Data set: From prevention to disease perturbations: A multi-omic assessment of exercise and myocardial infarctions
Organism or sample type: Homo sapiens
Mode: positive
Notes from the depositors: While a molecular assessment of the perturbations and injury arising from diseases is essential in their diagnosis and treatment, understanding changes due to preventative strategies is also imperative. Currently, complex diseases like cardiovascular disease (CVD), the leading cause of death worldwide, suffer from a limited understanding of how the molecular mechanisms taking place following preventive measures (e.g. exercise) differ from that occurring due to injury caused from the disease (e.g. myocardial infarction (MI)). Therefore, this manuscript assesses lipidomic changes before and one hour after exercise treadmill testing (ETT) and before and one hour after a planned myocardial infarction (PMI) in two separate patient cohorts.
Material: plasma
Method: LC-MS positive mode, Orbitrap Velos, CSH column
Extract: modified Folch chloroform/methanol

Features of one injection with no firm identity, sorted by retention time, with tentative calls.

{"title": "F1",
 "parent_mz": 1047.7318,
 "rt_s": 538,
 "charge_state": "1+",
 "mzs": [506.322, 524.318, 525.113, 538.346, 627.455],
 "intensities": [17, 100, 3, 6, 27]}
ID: Composition C52H109N2O14P2+; not identified further. A better scan would help confirm this. Much of the strong signal is not assigned to this ion.

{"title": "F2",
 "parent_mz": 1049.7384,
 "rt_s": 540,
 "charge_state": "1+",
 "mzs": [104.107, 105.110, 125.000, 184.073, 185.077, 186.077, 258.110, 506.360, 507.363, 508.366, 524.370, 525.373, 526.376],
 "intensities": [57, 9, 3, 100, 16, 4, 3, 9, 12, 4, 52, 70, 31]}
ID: Composition C52H109N2O14P2+; not identified further. The selected precursor is its M+2 isotope peak.

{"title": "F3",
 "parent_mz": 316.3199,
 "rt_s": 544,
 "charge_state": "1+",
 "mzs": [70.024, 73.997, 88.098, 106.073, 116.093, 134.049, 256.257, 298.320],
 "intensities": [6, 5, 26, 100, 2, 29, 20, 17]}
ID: Ion formula probably C19H42NO2+.

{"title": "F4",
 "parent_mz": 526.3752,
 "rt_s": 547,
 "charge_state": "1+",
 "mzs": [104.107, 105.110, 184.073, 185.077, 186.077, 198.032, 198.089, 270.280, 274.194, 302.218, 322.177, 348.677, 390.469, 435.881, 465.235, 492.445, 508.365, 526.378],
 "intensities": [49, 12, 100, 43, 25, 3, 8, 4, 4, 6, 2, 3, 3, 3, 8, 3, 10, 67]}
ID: Ion formula probably C26H55NO7P+. The selected precursor is its M+2 isotope peak.

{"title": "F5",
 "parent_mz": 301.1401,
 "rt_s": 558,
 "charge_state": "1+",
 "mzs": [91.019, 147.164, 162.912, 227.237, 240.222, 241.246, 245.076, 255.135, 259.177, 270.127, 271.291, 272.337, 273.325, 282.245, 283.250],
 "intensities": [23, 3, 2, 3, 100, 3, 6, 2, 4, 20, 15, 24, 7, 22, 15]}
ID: Ion formula probably C16H22NaO4+. A better scan would help confirm this. Much of the strong signal is not assigned to this ion.

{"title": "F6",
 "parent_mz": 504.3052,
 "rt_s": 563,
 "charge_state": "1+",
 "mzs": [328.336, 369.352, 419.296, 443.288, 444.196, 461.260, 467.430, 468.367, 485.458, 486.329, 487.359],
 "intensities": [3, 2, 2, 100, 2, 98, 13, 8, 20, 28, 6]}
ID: Ion formula probably C23H48NNaO7P+. A better scan would help confirm this.

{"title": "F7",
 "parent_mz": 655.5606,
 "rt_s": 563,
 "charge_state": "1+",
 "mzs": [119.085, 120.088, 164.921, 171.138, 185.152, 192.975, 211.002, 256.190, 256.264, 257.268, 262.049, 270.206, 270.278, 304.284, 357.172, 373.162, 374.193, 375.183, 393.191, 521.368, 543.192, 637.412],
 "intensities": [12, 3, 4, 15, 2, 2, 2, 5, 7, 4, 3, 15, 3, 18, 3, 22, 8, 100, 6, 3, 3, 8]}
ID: Small ions: 171.138 C10H19O2+, 119.085 C9H11+.

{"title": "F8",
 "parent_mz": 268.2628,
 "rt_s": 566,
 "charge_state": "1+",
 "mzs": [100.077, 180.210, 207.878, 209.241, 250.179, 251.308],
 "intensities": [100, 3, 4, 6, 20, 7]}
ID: Ion formula probably C17H34NO+. A better scan would help confirm this.

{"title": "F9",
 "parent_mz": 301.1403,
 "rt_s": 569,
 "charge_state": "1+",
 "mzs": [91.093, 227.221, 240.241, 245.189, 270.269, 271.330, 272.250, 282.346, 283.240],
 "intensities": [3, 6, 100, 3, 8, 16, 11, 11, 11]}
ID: Composition C16H22NaO4+; not identified further. A better scan would help confirm this. Much of the strong signal is not assigned to this ion.

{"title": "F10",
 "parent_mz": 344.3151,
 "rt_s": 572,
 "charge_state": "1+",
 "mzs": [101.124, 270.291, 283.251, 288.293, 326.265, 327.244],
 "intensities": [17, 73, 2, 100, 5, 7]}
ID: Composition C20H42NO3+; not identified further. Much of the strong signal is not assigned to this ion.

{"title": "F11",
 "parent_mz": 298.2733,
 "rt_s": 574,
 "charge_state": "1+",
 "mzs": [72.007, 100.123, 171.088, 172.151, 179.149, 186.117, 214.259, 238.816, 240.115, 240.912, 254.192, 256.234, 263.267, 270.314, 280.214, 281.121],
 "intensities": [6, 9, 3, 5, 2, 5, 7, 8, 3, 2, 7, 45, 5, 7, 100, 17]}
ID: Ion formula probably C18H36NO2+. Much of the strong signal is not assigned to this ion.

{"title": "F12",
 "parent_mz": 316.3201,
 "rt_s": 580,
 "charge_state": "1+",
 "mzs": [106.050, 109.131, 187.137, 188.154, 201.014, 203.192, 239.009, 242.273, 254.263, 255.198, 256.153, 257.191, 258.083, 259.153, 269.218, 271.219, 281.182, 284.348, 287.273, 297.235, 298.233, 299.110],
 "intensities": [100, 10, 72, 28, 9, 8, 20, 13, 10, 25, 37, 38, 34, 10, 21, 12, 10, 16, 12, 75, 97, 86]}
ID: Ion formula probably C19H42NO2+. Much of the strong signal is not assigned to this ion.

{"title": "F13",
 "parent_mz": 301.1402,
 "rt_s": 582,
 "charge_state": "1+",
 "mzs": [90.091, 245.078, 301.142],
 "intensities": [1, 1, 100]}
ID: Likely formula C16H22O4 ([M+Na]+, ion C16H22NaO4+). Class: Benzene and substituted derivatives. Another ion of the same compound would help confirm this.
Assigned peaks: 245.078 C12H14NaO4+ loss of C4H8 | 301.142 C16H22NaO4+ (precursor)

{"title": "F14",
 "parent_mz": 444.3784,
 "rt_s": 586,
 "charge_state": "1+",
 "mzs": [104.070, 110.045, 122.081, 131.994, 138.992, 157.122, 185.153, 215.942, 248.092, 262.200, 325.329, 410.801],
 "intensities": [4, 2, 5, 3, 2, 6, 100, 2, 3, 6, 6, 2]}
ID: Candidate ion formulas, none certain: C24H50N3O4+, score 0.69. Top candidate: [M+H]+ of C24H49N3O4. Under C24H50N3O4+: main product ions: 262.200 C13H28NO4+, 185.153 C11H21O2+, 157.122 C9H17O2+, 122.081 C4H12NO3+.

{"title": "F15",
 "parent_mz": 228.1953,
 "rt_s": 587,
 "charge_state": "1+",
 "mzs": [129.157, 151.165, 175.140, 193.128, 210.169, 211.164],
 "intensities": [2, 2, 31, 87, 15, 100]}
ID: Composition C13H26NO2+; not identified further. A better scan would help confirm this. Much of the strong signal is not assigned to this ion.

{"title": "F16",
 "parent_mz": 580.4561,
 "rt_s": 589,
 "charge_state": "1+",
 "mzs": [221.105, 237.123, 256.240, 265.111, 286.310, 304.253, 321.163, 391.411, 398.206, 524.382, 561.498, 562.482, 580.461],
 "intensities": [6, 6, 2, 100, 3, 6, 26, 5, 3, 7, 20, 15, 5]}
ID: Ion formula probably C34H62NO6+. A better scan would help confirm this.

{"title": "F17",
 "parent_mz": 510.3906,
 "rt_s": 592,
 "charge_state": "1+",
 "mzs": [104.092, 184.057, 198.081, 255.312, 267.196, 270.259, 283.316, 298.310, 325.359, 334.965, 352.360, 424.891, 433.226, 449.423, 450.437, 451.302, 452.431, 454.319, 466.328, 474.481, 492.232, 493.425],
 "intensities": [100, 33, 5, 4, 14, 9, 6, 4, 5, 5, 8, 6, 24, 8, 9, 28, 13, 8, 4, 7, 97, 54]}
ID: Ion formula probably C26H57NO6P+. Much of the strong signal is not assigned to this ion.

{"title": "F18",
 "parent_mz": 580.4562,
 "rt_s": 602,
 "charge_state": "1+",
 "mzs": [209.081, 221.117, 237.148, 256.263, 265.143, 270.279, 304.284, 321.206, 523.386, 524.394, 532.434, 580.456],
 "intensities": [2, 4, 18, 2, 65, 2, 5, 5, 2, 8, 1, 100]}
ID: Ion formula probably C34H62NO6+. A better scan would help confirm this.
Assigned peaks: 221.117 C13H17O3+ | 237.148 C14H21O3+ | 265.143 C15H21O4+ | 304.284 C17H38NO3+ | 321.206 C19H29O4+ | 524.394 C30H54NO6+ loss of C4H8 | 580.456 C34H62NO6+ (precursor)

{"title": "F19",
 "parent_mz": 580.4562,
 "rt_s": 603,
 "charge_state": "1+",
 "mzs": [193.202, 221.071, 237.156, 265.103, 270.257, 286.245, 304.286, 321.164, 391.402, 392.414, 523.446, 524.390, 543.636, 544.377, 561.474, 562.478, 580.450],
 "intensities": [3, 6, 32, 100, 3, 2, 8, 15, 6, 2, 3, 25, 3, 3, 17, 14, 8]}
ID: Ion formula probably C34H62NO6+. A better scan would help confirm this.

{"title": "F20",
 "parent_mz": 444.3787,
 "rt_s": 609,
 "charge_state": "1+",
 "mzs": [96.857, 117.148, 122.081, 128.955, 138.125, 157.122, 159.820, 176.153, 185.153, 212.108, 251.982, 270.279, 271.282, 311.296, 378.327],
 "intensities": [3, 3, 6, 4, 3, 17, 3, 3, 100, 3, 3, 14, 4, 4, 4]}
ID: Small ions: 157.122 C9H17O2+, 122.081 C4H12NO3+. Candidate ion formulas, none certain: C24H50N3O4+, score 0.31.

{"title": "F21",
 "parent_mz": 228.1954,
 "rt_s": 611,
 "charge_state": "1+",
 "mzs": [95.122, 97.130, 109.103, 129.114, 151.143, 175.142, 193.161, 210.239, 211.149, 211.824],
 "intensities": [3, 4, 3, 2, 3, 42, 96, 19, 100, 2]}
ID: Composition C13H26NO2+; not identified further. A better scan would help confirm this. Much of the strong signal is not assigned to this ion.

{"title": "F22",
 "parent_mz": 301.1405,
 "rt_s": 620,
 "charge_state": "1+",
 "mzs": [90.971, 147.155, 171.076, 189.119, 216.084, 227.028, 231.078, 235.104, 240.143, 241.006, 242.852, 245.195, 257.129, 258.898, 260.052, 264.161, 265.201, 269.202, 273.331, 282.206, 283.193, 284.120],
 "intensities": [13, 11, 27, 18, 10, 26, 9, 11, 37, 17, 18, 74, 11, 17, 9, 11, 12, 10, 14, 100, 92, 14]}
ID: Small ions: 171.076 C7H11N2O3+.
